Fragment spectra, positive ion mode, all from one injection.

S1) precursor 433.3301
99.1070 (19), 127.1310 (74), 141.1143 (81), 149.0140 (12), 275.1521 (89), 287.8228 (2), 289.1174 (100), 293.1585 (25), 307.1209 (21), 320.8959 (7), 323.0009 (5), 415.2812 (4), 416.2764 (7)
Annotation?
Tentative composition C27H45O4+. This scan alone may not settle the call. Much of the strong signal is not assigned to this ion. Retention time: 14.5 min.

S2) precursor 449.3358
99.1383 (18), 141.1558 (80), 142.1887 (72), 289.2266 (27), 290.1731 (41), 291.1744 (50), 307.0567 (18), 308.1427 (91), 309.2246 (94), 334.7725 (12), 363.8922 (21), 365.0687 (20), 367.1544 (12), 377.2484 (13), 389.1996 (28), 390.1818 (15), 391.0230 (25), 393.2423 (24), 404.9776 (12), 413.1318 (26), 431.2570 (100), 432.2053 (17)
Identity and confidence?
Tentative composition C26H45N2O4+. This scan alone may not settle the call. Much of the strong signal is not assigned to this ion. Retention time: 14.5 min.

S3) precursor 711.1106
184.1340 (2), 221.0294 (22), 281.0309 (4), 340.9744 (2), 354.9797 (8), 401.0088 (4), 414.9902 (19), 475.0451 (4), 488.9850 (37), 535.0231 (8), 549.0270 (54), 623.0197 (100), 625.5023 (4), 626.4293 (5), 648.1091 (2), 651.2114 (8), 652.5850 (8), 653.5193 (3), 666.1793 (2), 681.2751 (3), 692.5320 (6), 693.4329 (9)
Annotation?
Reads as siloxane background ion. This scan alone may not settle the call. Retention time: 14.7 min.

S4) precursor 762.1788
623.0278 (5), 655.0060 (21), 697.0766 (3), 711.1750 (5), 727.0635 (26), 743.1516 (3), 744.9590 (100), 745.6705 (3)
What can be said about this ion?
Reads as siloxane background ion. This scan alone may not settle the call. Retention time: 14.7 min.

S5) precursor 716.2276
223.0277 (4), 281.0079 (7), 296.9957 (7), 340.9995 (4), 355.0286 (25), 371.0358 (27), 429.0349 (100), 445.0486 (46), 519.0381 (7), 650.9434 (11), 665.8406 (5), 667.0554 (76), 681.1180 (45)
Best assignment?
Reads as siloxane background ion. This scan alone may not settle the call. Retention time: 15.0 min.

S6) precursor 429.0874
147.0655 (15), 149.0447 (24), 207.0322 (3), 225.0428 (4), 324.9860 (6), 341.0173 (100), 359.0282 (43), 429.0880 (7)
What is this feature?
Reads as siloxane background ion. Retention time: 15.0 min.

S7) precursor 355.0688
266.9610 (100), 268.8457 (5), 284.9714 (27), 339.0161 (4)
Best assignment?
Reads as inorganic or metal-containing ion. Retention time: 15.1 min.

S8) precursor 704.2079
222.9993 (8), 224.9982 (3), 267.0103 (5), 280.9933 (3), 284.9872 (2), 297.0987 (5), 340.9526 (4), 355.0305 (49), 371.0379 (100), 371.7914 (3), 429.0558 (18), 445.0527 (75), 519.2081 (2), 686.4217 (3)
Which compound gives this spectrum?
Reads as siloxane background ion. This scan alone may not settle the call. Retention time: 15.2 min.

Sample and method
Organism: Homo sapiens
Sample: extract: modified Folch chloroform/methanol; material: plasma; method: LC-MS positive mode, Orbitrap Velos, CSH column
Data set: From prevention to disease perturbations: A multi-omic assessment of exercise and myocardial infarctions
